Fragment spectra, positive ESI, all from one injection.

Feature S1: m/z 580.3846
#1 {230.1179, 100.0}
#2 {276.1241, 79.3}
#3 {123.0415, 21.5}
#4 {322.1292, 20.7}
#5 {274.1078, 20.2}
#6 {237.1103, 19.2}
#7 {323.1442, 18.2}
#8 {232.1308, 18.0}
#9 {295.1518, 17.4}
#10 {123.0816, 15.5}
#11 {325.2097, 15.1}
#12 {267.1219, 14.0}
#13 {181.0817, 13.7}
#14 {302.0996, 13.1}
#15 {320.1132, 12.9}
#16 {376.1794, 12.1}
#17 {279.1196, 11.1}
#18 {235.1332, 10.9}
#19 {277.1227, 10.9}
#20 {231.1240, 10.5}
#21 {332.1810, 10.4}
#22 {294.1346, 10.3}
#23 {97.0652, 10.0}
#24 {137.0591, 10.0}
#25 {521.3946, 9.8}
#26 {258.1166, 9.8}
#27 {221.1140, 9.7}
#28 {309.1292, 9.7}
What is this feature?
Low-mass fragments fit 97.0652 C6H9O+. No formula scored well. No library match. Retention time: 6.3 min.

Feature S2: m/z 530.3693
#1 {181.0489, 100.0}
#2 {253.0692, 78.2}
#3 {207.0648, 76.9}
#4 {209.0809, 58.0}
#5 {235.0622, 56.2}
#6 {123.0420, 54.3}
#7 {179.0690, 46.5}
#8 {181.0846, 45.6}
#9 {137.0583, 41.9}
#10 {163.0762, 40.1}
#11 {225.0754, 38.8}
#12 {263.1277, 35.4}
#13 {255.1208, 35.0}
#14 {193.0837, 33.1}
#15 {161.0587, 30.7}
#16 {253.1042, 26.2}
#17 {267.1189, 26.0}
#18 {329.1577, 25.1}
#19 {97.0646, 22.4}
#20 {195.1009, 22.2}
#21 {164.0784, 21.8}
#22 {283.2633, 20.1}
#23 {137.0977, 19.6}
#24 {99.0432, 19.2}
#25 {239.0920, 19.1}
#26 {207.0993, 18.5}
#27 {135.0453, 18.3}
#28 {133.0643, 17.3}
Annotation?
Best ion formula, uncertain: C28H52NO8+. This scan alone may not settle the call. Retention time: 6.4 min.

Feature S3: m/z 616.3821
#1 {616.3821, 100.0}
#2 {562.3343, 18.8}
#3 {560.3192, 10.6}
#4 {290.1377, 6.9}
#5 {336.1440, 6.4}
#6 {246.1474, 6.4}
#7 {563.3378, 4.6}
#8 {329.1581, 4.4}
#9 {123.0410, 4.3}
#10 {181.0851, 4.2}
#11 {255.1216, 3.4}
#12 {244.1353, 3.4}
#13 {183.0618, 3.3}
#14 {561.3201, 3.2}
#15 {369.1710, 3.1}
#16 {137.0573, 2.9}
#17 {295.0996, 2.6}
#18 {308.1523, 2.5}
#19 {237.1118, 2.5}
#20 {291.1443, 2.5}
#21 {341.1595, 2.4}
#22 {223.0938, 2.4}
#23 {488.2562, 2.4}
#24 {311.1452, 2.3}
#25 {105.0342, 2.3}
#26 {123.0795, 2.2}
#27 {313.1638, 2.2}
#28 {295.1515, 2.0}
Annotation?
Losses from the precursor: C4H8 to 560.3192. No formula scored well. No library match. Retention time: 6.4 min.

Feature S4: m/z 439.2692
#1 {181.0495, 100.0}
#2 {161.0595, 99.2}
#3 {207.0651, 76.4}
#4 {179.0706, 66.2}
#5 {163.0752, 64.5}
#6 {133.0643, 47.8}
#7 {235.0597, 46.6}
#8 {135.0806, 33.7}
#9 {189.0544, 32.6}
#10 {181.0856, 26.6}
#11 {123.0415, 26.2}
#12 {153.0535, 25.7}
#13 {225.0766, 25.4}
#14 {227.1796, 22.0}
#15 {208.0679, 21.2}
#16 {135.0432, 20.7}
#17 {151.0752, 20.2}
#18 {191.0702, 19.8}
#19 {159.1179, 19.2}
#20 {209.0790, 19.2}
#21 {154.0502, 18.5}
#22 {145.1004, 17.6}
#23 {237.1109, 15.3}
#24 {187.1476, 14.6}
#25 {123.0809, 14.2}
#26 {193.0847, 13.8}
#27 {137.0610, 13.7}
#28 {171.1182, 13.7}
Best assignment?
Likely formula C24H38O7 ([M+H]+, ion C24H39O7+). Estimated probability 0.76. Retention time: 6.4 min.
Fragment ions: 235.0597 C12H11O5+; 227.1796 C17H23+; 225.0766 C11H13O5+; 207.0651 C11H11O4+; 191.0702 C11H11O3+; 189.0544 C11H9O3+; 187.1476 C14H19+; 181.0856 C10H13O3+; 181.0495 C9H9O4+; 179.0706 C10H11O3+; 163.0752 C10H11O2+; 161.0595 C10H9O2+; 151.0752 C9H11O2+; 145.1004 C11H13+; 135.0806 C9H11O+; 135.0432 C8H7O2+; 133.0643 C9H9O+

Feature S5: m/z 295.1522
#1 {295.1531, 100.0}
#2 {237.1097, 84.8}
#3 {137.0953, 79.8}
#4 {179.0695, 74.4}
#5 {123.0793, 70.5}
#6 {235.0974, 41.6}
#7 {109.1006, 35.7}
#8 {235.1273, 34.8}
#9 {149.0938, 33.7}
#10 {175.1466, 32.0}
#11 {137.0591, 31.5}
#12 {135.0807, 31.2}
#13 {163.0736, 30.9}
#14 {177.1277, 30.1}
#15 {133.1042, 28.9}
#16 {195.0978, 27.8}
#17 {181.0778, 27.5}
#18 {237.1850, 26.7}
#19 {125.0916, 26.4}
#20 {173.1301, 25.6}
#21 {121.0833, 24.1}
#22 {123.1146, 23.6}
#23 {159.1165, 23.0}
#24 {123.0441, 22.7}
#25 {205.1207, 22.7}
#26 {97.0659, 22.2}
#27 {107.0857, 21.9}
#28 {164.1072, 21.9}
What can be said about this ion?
Losses from the precursor: C6H10O4 to 149.0938. Low-mass fragments fit 164.1072 C10H14NO+, 159.1165 C12H15+, 107.0857 C8H11+. No formula scored well. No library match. Retention time: 6.5 min.

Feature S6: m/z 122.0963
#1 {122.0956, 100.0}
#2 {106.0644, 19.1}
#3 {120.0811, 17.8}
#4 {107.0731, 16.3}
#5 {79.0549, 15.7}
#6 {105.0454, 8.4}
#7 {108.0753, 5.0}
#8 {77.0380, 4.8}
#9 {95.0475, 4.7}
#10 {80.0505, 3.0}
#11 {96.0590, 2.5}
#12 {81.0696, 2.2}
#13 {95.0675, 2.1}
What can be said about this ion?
Likely formula C8H11N ([M+H]+, ion C8H12N+). Estimated probability 0.89. Retention time: 6.6 min.
Structure candidates for C8H11N [M+H]+, most likely first: 2,4,6-Trimethylpyridine, Cc1cc(C)nc(C)c1, p=21%; 3,5-Xylidine, Cc1cc(C)cc(N)c1, p=4%; 2,3-Xylidine, Cc1cccc(N)c1C, p=3%; 2,4-Dimethylaniline, Cc1ccc(N)c(C)c1, p=3%; none of these, p=69%
Fragment ions: 122.0956 C8H12N+ (precursor); 107.0731 C7H9N+•; 106.0644 C7H8N+ (CH4 lost); 81.0696 C6H9+ (C2H3N lost); 79.0549 C6H7+ (C2H5N lost); 77.0380 C6H5+ (C2H7N lost)

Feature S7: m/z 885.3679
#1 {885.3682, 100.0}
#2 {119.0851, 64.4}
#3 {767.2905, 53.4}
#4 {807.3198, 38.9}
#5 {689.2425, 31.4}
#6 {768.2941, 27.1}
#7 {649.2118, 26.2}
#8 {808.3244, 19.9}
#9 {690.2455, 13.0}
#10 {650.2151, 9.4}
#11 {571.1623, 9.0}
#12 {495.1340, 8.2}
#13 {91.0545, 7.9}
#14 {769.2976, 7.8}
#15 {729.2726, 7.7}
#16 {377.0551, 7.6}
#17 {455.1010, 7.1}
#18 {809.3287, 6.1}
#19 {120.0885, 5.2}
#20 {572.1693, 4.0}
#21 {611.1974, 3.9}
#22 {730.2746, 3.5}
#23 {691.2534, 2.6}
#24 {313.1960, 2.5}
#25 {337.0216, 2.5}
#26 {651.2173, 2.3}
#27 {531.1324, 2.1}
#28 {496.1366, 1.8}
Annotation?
Tentatively CC(C)(c1ccccc1)c1ccc(OP2(=O)OCC3(CO2)COP(=O)(Oc2ccc(C(C)(C)c4ccccc4)cc2C(C)(C)c2ccccc2)OC3)c(C(C)(C)c2ccccc2)c1 (C53H58O8P2, [M+H]+). Estimated probability 0.55. Retention time: 6.7 min.
Structure candidates for C53H58O8P2 [M+H]+, most likely first: CC(C)(c1ccccc1)c1ccc(OP2(=O)OCC3(CO2)COP(=O)(Oc2ccc(C(C)(C)c4ccccc4)cc2C(C)(C)c2ccccc2)OC3)c(C(C)(C)c2ccccc2)c1, p=55%; none of these, p=45%
Fragment ions: 885.3682 C53H59O8P2+ (precursor); 807.3198 C47H53O8P2+ (C6H6 lost); 729.2726 C41H47O8P2+; 691.2534 C45H41O3P2+; 689.2425 C38H43O8P2+; 455.1010 C20H25O8P2+; 377.0551 C14H19O8P2+; 119.0851 C9H11+; 91.0545 C7H7+

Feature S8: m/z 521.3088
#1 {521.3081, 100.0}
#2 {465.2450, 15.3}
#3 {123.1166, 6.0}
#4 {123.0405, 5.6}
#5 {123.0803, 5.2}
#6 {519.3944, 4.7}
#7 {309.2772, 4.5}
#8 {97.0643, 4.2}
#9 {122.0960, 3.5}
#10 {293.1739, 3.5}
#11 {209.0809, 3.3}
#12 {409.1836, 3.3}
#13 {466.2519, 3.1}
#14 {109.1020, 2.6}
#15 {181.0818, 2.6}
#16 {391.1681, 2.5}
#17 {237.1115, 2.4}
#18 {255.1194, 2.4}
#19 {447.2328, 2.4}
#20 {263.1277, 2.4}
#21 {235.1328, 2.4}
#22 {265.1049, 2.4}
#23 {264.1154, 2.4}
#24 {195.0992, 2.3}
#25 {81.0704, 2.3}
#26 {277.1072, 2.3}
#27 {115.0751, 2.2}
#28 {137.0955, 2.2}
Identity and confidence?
Likely formula C27H46O8 ([M+Na]+, ion C27H46NaO8+). This scan alone may not settle the call. Estimated probability 0.80. Retention time: 6.3 min.
Fragment ions: 521.3081 C27H46NaO8+ (precursor); 465.2450 C23H38NaO8+ (C4H8 lost); 409.1836 C19H30NaO8+; 309.2772 C18H38NaO2+; 293.1739 C17H25O4+; 277.1072 C15H17O5+; 265.1049 C12H18NaO5+; 264.1154 C18H16O2+•; 263.1277 C15H19O4+; 255.1194 C11H20NaO5+; 237.1115 C13H17O4+; 235.1328 C14H19O3+; 209.0809 C11H13O4+; 195.0992 C9H16NaO3+; 137.0955 C9H13O+; 123.1166 C9H15+; 115.0751 C6H11O2+; 109.1020 C8H13+; 97.0643 C6H9O+; 81.0704 C6H9+

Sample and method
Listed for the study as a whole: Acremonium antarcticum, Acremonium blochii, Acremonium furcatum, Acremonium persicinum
Acquired on: impact HD
Preparation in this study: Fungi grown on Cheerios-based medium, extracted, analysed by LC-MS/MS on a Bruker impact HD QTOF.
Sample metadata: method: LC-MS/MS, Bruker impact HD; medium: Cheerios-based medium
Project: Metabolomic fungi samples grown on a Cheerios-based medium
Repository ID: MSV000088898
